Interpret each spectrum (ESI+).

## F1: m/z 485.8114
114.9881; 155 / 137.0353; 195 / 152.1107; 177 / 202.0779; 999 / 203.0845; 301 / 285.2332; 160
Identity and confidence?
Reads as inorganic or metal-containing ion. This scan alone may not settle the call. RT 1400 s. Collision energy 21.

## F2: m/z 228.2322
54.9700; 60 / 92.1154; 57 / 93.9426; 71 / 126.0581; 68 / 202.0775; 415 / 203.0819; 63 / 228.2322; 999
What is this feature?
Ion formula probably C14H30NO+. This scan alone may not settle the call. RT 1401 s. Collision energy 21.

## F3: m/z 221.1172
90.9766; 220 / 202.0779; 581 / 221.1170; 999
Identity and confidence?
Ion formula probably C13H17O3+. This scan alone may not settle the call. The spectrum may be mixed. RT 1401 s. Collision energy 21.

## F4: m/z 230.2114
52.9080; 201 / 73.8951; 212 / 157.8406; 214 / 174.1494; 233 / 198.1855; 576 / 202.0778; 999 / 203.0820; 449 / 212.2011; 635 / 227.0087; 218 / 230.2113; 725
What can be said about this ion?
Ion formula probably C13H28NO2+. RT 1401 s. Collision energy 21.

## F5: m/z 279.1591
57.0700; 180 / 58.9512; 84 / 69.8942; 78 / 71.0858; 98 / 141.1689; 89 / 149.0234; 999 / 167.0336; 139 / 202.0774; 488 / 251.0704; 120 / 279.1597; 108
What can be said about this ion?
Likely formula C16H22O4 ([M+H]+, ion C16H23O4+). Class: Benzene and substituted derivatives. This scan alone may not settle the call. RT 1402 s. Collision energy 21.
Fragment ions: 279.1597 precursor | 167.0336 C8H7O4+ | 149.0234 C8H5O3+ | 71.0858 C5H11+ | 57.0700 C4H9+
Structure candidates for C16H22O4 [M+H]+, most likely first: 19% Octyl hydrogen phthalate, CCCCCCCCOC(=O)c1ccccc1C(=O)O | 4% Dibutyl phthalate, CCCCOC(=O)c1ccccc1C(=O)OCCCC | 3% Diisobutyl phthalate, CC(C)COC(=O)c1ccccc1C(=O)OCC(C)C | 74% none of these

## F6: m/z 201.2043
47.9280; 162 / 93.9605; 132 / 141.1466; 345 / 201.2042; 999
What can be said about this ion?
The ion is C12H26NO+. The selected precursor is its M+1 isotope peak. RT 1402 s. Collision energy 21.

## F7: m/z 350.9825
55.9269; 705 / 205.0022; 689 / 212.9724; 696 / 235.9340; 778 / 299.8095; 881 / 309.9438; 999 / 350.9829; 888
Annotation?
Reads as inorganic or metal-containing ion. RT 1403 s. Collision energy 21.

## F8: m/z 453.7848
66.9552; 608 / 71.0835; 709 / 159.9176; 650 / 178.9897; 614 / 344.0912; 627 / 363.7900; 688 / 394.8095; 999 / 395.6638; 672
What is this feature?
Reads as inorganic or metal-containing ion. RT 1403 s. Collision energy 21.

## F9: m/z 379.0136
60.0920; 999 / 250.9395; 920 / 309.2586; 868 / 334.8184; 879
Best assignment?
Reads as inorganic or metal-containing ion. This scan alone may not settle the call. RT 1403 s. Collision energy 21.

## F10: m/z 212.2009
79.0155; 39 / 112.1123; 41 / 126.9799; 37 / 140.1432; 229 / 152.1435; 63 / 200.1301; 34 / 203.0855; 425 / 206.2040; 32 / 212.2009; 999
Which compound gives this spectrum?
Ion formula probably C13H26NO+. RT 1404 s. Collision energy 21.

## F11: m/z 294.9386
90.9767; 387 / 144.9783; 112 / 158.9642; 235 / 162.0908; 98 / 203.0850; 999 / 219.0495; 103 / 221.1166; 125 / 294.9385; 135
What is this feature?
Reads as salt cluster ion (C4O4F6Na3+). RT 1404 s. Collision energy 21.

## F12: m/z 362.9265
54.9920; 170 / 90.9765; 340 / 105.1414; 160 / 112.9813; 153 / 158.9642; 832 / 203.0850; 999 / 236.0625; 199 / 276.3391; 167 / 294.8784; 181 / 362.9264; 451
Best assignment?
Reads as salt cluster ion (C5H5O10Na6+). RT 1407 s. Collision energy 21.

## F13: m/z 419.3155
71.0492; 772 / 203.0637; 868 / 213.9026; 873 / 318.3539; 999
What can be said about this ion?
Ion formula probably C26H43O4+. Some main peaks are unassigned, so the spectrum may be mixed. RT 1408 s. Collision energy 21.

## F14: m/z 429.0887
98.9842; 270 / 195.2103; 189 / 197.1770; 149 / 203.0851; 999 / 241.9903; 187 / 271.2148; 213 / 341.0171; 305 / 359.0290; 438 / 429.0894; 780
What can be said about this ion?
Reads as siloxane background ion. The spectrum may be mixed. RT 1408 s. Collision energy 21.

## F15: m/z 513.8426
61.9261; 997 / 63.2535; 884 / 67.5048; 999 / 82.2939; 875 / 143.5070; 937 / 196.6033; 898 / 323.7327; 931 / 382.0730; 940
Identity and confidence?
Reads as inorganic or metal-containing ion. This scan alone may not settle the call. RT 1409 s. Collision energy 21.

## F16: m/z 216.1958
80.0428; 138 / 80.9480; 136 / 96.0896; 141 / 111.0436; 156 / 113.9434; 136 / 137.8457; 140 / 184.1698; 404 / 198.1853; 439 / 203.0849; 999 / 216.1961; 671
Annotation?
The ion is C12H26NO2+. This scan alone may not settle the call. RT 1410 s. Collision energy 21.

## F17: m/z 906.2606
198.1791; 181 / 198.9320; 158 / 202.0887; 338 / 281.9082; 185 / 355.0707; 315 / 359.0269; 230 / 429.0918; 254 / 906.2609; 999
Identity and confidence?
Reads as siloxane background ion. This scan alone may not settle the call. RT 1411 s. Collision energy 21.

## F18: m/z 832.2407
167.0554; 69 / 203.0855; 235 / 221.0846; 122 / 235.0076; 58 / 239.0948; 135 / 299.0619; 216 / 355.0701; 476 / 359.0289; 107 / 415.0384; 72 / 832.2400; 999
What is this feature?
Reads as siloxane background ion. RT 1411 s. Collision energy 21.

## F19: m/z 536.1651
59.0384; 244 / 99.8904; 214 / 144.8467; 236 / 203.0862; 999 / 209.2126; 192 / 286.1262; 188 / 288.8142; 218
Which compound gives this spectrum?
Reads as siloxane background ion. This scan alone may not settle the call. RT 1412 s. Collision energy 21.

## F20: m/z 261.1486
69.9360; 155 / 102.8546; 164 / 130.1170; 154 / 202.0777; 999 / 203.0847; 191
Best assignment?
Ion formula probably C16H21O3+. Another ion of the same compound would help confirm this. Some main peaks are unassigned, so the spectrum may be mixed. RT 1413 s. Collision energy 21.

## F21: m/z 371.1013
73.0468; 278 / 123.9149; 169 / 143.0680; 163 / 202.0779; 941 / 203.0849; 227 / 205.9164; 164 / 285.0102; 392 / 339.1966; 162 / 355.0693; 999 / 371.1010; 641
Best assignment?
Reads as siloxane background ion. This scan alone may not settle the call. RT 1414 s. Collision energy 21.

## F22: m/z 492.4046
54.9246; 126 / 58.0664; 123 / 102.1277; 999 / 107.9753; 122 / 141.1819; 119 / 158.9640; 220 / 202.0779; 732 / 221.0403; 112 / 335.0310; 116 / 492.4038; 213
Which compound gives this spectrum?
Ion formula probably C30H54NO4+. This scan alone may not settle the call. RT 1414 s. Collision energy 21.

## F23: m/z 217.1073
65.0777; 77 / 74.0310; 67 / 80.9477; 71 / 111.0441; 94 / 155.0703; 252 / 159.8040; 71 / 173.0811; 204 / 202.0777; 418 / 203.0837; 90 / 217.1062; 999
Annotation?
Ion formula probably C10H17O5+. This scan alone may not settle the call. RT 1415 s. Collision energy 21.

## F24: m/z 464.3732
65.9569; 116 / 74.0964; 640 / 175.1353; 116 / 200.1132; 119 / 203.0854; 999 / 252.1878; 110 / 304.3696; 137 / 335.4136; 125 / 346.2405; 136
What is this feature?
Ion formula probably C28H50NO4+. This scan alone may not settle the call. RT 1416 s. Collision energy 21.

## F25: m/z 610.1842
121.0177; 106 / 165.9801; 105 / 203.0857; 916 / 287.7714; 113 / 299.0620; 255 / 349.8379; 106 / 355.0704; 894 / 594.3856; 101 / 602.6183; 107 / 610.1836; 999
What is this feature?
Reads as siloxane background ion. RT 1416 s. Collision energy 21.

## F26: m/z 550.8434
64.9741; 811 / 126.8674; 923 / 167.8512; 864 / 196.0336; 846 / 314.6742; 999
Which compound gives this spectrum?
Reads as inorganic or metal-containing ion. The spectrum may be mixed. RT 1418 s. Collision energy 21.

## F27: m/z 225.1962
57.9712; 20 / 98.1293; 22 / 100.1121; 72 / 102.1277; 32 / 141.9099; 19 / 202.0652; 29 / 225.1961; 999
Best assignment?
[M+H]+ of C13H24N2O; best candidate, uncertain: Dicyclohexylurea, O=C(NC1CCCCC1)NC1CCCCC1. RT 1420 s. Collision energy 21.
Fragment ions: 225.1961 precursor | 102.1277 C6H16N+ | 100.1121 C6H14N+
Structure candidates for C13H24N2O [M+H]+, most likely first: 52% Dicyclohexylurea, O=C(NC1CCCCC1)NC1CCCCC1 | 48% none of these

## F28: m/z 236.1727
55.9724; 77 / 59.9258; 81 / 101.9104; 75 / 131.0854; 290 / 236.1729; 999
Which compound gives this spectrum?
Ion formula probably C15H23O2+. The selected precursor is its M+1 isotope peak. RT 1423 s. Collision energy 21.

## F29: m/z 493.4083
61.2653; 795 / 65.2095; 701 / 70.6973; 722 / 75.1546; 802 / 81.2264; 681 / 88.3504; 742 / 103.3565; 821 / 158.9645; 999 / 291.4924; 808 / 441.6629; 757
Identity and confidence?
Ion formula probably C30H54NO4+. The selected precursor is its M+1 isotope peak. The spectrum may be mixed. RT 1423 s. Collision energy 21.

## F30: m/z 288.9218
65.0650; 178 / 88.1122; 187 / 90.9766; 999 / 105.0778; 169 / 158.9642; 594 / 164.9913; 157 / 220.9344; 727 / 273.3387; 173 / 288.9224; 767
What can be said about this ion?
Reads as inorganic or metal-containing ion. RT 1424 s. Collision energy 21.

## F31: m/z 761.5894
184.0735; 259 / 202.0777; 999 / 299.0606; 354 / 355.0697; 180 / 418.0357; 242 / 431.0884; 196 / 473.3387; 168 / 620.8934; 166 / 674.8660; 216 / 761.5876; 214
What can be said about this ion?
Likely the lipid PC 34:1 (C42H82NO8P, [M+H]+). The selected precursor is its M+1 isotope peak. The spectrum may be mixed. RT 1426 s. Collision energy 21.

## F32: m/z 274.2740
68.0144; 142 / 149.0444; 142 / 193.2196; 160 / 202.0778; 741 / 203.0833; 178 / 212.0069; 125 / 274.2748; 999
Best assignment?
Ion formula probably C16H36NO2+. RT 1427 s. Collision energy 21.

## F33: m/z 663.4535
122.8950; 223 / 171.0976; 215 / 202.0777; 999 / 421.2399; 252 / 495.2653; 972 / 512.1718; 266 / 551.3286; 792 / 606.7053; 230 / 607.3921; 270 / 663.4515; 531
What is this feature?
Tentatively Tris(2,4-di-tert-butylphenyl)phosphate, CC(C)(C)c1ccc(OP(=O)(Oc2ccc(C(C)(C)C)cc2C(C)(C)C)Oc2ccc(C(C)(C)C)cc2C(C)(C)C)c(C(C)(C)C)c1 or a related isomer (C42H63O4P, [M+H]+). RT 1427 s. Collision energy 21.
Fragment ions: 663.4515 precursor | 607.3921 C38H56O4P+ (C4H8 lost) | 551.3286 C34H48O4P+ | 495.2653 C30H40O4P+ | 202.0777 C16H10+•
Structure candidates for C42H63O4P [M+H]+, most likely first: 20% Tris(2,4-di-tert-butylphenyl)phosphate, CC(C)(C)c1ccc(OP(=O)(Oc2ccc(C(C)(C)C)cc2C(C)(C)C)Oc2ccc(C(C)(C)C)cc2C(C)(C)C)c(C(C)(C)C)c1 | 3% tris(2,5-ditert-butylphenyl) phosphate, CC(C)(C)c1ccc(C(C)(C)C)c(OP(=O)(Oc2cc(C(C)(C)C)ccc2C(C)(C)C)Oc2cc(C(C)(C)C)ccc2C(C)(C)C)c1 | 77% none of these

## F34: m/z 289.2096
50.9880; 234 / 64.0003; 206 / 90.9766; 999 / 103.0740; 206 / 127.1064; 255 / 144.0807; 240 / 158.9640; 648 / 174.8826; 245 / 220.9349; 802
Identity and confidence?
Reads as inorganic or metal-containing ion. The spectrum may be mixed. RT 1429 s. Collision energy 21.

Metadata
Source: Homo sapiens; human cytomegalovirus
MS platform: Thermo Orbitrap Exploris 240
Preparation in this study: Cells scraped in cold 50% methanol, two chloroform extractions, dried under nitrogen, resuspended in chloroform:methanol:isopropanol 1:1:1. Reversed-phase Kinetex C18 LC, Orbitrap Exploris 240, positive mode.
Treatment: HCMV infection with phosphonoacetic acid
Material: cultured primary fibroblast cells
Dose: 100 ug/mL
Strain: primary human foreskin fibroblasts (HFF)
Method: positive mode, reversed phase C18
Time: 72 hours post infection
Data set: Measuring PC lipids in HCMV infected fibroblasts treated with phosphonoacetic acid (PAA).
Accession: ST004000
